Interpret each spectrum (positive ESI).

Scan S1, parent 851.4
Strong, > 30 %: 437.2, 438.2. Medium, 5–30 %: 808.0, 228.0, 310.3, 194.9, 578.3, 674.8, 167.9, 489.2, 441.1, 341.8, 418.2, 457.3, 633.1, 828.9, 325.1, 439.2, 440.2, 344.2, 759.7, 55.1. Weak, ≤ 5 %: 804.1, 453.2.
Tentative composition C48H60NaO12+. Confidence 0.79. Eluted at 3.9 min.

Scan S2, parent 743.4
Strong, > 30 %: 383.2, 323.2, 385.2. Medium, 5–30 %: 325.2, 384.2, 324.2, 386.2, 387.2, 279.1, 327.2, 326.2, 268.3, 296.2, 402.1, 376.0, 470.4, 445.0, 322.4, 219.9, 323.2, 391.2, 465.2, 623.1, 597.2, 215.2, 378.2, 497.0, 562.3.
Tentative composition C44H64NaO8+. This scan alone may not settle the call. Confidence 0.79. Eluted at 6.5 min.

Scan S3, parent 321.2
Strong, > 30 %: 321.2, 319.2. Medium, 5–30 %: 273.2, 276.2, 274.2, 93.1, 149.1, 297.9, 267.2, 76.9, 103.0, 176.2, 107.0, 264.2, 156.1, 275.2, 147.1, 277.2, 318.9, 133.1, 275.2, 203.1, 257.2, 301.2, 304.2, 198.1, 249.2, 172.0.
Tentative composition C20H33O3+. Eluted at 7.5 min.

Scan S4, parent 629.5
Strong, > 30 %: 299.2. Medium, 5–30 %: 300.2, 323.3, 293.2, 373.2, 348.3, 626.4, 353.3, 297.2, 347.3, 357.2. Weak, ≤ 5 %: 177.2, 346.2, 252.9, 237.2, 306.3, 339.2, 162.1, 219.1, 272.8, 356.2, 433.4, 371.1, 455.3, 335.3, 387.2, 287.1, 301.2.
Tentative composition C39H65O6+. Eluted at 8.0 min.

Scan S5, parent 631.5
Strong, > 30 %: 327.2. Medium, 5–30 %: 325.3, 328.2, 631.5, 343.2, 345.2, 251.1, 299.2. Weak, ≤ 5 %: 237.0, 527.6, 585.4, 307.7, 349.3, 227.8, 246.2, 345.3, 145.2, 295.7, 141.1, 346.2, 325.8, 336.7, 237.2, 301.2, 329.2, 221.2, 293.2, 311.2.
Tentative composition C40H64NaO4+. Confidence 0.58. Eluted at 8.1 min.

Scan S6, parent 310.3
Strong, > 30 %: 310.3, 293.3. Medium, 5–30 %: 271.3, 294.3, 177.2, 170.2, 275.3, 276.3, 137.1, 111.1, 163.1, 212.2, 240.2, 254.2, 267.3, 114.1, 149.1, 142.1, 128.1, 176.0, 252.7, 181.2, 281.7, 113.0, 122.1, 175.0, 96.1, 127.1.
Tentative composition C20H40NO+. Eluted at 9.0 min.

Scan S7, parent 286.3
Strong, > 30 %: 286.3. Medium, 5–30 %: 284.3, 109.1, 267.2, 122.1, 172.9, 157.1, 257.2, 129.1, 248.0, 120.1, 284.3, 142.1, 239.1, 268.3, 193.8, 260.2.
Tentative composition C18H40NO+. Eluted at 9.3 min.

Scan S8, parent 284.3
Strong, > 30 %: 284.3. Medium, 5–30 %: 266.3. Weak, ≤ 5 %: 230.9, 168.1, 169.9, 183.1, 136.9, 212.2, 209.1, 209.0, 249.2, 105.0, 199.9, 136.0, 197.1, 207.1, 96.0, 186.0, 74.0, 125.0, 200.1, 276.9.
Tentative composition C18H38NO+. Eluted at 10.4 min.

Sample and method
Organism: Cyanobacteria
Acquired on: maXis
Method: maXis instrument
Project: Cyanobacterial collection Plate31
Tags: cyanobacteria
Accession: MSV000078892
